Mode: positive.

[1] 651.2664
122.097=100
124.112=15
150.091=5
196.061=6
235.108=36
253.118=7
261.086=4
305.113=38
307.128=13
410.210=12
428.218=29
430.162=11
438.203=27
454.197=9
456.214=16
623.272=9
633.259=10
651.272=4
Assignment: Fragments with one fitting formula: 124.112 C8H14N+, 122.097 C8H12N+. RT 5.4 min.

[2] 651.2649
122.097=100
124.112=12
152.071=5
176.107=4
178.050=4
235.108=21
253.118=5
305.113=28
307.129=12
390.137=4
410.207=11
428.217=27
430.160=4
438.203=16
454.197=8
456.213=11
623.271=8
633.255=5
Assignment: Fragments with one fitting formula: 124.112 C8H14N+, 122.097 C8H12N+. RT 5.4 min.

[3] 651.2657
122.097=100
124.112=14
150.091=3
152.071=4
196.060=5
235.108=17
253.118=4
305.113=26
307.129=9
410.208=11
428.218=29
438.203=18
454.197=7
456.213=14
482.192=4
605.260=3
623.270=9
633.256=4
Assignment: Ranked ion formulas (unconfirmed): C33H39N4O10+, score 0.48. Fragments with one fitting formula: 124.112 C8H14N+, 122.097 C8H12N+. RT 5.5 min.

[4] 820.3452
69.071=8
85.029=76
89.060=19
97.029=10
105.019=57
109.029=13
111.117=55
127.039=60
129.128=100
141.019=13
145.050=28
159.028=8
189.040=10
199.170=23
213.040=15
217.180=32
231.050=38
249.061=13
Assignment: Fragments with one fitting formula: 129.128 C8H17O+, 127.039 C6H7O3+, 111.117 C8H15+, 105.019 C3H5O4+, 85.029 C4H5O2+. RT 5.5 min.

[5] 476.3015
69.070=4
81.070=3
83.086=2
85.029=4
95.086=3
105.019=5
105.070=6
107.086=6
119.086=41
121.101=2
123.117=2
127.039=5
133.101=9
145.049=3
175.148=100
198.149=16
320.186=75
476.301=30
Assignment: Ranked ion formulas (unconfirmed): C27H42NO6+, score 0.64. Fragments with one fitting formula: 133.101 C10H13+, 119.086 C9H11+, 107.086 C8H11+, 105.070 C8H9+. RT 5.5 min.

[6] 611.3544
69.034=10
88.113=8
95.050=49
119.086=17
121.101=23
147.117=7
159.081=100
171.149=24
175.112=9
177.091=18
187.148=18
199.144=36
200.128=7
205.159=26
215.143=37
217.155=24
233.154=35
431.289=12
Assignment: Ranked ion formulas (unconfirmed): C31H51N2O10+, score 0.28. Fragments with one fitting formula: 171.149 C9H19N2O+, 121.101 C9H13+, 119.086 C9H11+, 95.050 C6H7O+, 88.113 C5H14N+. RT 5.5 min.

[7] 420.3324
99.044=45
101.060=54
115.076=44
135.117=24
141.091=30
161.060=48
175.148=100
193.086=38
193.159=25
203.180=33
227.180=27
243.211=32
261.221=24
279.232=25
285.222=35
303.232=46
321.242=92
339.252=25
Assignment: Ranked ion formulas (unconfirmed): C22H46NO6+, score 0.56. Top candidate: [M+NH4]+ of C22H42O6. Fragments with one fitting formula: 141.091 C8H13O2+, 135.117 C10H15+, 115.076 C6H11O2+, 101.060 C5H9O2+, 99.044 C5H7O2+. RT 5.5 min.

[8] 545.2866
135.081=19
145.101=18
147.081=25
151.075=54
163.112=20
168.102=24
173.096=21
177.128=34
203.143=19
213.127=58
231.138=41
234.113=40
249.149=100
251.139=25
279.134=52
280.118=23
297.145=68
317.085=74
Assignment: Fragments with one fitting formula: 173.096 C12H13O+, 163.112 C11H15O+, 145.101 C11H13+, 135.081 C9H11O+. RT 5.5 min.

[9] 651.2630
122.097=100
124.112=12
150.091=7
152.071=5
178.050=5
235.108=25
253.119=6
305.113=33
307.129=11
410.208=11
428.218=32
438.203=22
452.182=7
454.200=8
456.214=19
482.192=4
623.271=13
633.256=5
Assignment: Tentative composition C30H44NaO14+. This scan alone may not settle the call. RT 5.5 min.

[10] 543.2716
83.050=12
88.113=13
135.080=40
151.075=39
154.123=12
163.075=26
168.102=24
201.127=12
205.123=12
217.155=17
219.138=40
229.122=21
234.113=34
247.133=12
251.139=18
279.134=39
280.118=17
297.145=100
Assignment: Ranked ion formulas (unconfirmed): C29H39N2O8+, score 0.14. Fragments with one fitting formula: 154.123 C9H16NO+, 135.080 C9H11O+, 88.113 C5H14N+, 83.050 C5H7O+. RT 5.5 min.

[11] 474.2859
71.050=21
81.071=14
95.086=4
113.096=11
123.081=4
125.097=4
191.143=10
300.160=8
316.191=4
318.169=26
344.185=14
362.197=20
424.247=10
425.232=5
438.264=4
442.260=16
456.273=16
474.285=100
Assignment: Composition C27H40NO6+; not identified further. RT 5.5 min.

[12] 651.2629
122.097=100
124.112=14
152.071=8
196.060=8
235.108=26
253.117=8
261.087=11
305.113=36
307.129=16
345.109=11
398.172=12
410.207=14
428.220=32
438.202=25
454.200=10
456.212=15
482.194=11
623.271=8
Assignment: Tentative composition C30H44NaO14+. This scan alone may not settle the call. RT 5.5 min.

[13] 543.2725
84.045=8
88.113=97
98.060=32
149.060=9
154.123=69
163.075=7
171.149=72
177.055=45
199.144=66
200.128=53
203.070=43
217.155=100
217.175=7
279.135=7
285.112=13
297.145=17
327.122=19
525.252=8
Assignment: Fragments with one fitting formula: 171.149 C9H19N2O+, 154.123 C9H16NO+, 98.060 C5H8NO+, 88.113 C5H14N+. RT 5.5 min.

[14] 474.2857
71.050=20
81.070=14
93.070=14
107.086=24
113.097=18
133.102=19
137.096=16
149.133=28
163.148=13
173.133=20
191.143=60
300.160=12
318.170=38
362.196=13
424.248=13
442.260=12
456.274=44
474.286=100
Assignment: Tentative composition C27H40NO6+. RT 5.5 min.

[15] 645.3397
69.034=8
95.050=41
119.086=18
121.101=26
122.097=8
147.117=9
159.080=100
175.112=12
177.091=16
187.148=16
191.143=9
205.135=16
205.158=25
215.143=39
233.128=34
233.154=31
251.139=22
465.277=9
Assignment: Fragments with one fitting formula: 159.080 C11H11O+, 147.117 C11H15+, 121.101 C9H13+, 119.086 C9H11+, 95.050 C6H7O+. RT 5.5 min.

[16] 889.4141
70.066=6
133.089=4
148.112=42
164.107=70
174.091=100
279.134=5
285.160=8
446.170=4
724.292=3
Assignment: Fragments with one fitting formula: 164.107 C10H14NO+, 148.112 C10H14N+. RT 5.5 min.

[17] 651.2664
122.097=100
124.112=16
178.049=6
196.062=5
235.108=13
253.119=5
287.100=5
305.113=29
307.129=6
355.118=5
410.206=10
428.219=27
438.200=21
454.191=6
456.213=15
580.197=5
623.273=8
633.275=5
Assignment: Fragments with one fitting formula: 124.112 C8H14N+, 122.097 C8H12N+. RT 5.5 min.

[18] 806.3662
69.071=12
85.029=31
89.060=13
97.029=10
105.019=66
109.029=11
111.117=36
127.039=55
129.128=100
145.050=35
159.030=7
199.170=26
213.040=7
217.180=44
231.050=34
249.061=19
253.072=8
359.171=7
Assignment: Fragments with one fitting formula: 145.050 C6H9O4+, 129.128 C8H17O+, 127.039 C6H7O3+, 111.117 C8H15+, 105.019 C3H5O4+. RT 5.5 min.

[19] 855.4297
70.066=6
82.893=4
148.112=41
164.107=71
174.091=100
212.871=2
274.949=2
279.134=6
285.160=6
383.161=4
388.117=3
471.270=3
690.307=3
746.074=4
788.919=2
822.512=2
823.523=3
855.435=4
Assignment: Tentative composition C46H59N6O10+. RT 5.6 min.
Ranked candidates for C46H58N6O10 [M+H]+: CCCCCC(=O)Oc1ccc2cc1Oc1ccc(cc1)CC1C(=O)N(C)C(C2)C(=O)NC(C)C(=O)NC(C)C(=O)N(C)C(Cc2ccc(OC)cc2)C(=O)NC(C)C(=O)N1C: 0.35; not listed: 0.65

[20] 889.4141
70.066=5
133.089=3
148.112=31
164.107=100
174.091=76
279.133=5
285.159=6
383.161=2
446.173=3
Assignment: Fragments with one fitting formula: 164.107 C10H14NO+, 148.112 C10H14N+. RT 5.6 min.

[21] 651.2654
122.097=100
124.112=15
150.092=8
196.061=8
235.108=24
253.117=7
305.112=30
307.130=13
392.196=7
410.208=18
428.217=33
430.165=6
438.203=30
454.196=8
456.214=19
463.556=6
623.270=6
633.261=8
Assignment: Fragments with one fitting formula: 150.092 C9H12NO+, 124.112 C8H14N+, 122.097 C8H12N+. RT 5.6 min.

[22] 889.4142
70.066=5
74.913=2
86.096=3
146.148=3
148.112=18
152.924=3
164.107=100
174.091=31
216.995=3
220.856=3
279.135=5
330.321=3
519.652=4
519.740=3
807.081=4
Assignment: Fragments with one fitting formula: 164.107 C10H14NO+, 148.112 C10H14N+. RT 5.6 min.

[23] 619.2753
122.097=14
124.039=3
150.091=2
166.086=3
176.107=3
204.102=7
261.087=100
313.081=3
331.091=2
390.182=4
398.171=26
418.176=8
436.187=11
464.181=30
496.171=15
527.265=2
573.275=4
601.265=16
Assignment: Ranked ion formulas (unconfirmed): C34H40FN4O4S+, score 0.63. Top candidate: [M+H]+ of C34H39FN4O4S. Neutral losses: H2O to 601.265. Fragments with one fitting formula: 122.097 C8H12N+. RT 5.6 min.

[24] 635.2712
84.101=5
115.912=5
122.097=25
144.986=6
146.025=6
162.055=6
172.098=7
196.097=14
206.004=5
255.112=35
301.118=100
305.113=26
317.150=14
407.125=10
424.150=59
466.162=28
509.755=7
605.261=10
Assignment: Tentative composition C33H39N4O9+. This scan alone may not settle the call. RT 5.6 min.

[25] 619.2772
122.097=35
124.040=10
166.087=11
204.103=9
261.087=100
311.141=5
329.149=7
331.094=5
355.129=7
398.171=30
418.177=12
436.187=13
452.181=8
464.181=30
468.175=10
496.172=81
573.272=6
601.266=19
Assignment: C33H39N4O8+; most likely C33H38N4O8 as [M+H]+. No structure assigned. This scan alone may not settle the call. RT 5.6 min.

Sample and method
Species named by the depositors: Viridiplantae
Acquired on: Orbitrap Fusion
Sample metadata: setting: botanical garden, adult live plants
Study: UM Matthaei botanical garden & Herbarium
